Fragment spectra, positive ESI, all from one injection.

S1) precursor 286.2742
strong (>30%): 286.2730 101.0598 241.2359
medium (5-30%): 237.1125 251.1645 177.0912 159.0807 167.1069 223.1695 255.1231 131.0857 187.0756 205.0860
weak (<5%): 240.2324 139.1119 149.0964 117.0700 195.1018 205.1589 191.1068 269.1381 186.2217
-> Main product ions: 240.2324 C15H30NO+, 139.1119 C9H15O+, 101.0598 C5H9O2+. The ion is C17H36NO2+. RT = 8.5 min

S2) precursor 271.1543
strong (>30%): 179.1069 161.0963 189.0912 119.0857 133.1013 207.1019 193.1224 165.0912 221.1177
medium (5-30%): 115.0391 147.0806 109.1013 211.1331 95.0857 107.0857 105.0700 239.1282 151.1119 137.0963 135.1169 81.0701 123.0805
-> Assigned ions: 189.0912 C12H13O2+, 179.1069 C11H15O2+, 161.0963 C11H13O+, 119.0857 C9H11+. C14H23O5+; most likely C14H22O5 as [M+H]+. No structure assigned. Confidence 0.90. RT = 8.6 min

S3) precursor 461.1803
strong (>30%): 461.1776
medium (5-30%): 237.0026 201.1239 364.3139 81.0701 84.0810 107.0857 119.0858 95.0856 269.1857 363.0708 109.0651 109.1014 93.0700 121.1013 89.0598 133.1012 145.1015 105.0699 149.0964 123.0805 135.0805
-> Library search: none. Formula: undetermined. Low-mass fragments fit 107.0857 C8H11+, 84.0810 C5H10N+, 81.0701 C6H9+. RT = 9.4 min

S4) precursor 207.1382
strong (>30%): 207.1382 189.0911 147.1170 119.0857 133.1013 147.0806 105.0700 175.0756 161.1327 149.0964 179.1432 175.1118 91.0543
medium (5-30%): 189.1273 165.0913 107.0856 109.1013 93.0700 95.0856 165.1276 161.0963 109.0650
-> Main product ions: 147.1170 C11H15+, 119.0857 C9H11+. The ion is C13H19O2+. Confidence 1.00. RT = 9.5 min

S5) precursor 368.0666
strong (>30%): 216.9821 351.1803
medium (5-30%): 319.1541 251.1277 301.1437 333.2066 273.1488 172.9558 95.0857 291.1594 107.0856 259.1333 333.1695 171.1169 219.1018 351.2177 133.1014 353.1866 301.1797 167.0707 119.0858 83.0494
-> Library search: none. Formula: undetermined. Low-mass fragments fit 133.1014 C10H13+, 107.0856 C8H11+, 95.0857 C7H11+. RT = 9.7 min

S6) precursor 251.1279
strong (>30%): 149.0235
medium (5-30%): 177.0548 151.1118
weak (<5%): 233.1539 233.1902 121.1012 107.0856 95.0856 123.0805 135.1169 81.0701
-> Fragments: 177.0548 C10H9O3+, 149.0235 C8H5O3+. C14H19O4+; most likely C14H18O4 as [M+H]+. No structure assigned. Confidence 0.97. RT = 10.2 min.
Chance of each structure for C14H18O4 [M+H]+: 2-O-butyl 1-O-ethyl benzene-1,2-dicarboxylate, CCCCOC(=O)c1ccccc1C(=O)OCC: 0.30; 1-O-ethyl 2-O-(2-methylpropyl) benzene-1,2-dicarboxylate, CCOC(=O)c1ccccc1C(=O)OCC(C)C: 0.04; other: 0.66

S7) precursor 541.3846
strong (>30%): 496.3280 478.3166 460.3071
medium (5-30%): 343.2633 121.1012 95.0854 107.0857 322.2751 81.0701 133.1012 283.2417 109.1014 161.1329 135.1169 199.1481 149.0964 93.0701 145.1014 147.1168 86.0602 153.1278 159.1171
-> Fragment formulas: 496.3280 C27H46NO7+, 478.3166 C27H44NO6+, 460.3071 C27H42NO5+, 121.1012 C9H13+. Tentative composition C29H53N2O7+. Confidence 0.51. RT = 10.9 min

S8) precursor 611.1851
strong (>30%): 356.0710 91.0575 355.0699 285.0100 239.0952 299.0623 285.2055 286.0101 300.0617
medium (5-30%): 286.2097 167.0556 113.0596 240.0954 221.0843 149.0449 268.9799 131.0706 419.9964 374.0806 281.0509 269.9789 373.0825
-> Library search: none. Formula: undetermined. Low-mass fragments fit 149.0449 C5H9O5+, 131.0706 C6H11O3+, 113.0596 C6H9O2+. RT = 12.9 min

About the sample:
MS platform: Q Exactive
Study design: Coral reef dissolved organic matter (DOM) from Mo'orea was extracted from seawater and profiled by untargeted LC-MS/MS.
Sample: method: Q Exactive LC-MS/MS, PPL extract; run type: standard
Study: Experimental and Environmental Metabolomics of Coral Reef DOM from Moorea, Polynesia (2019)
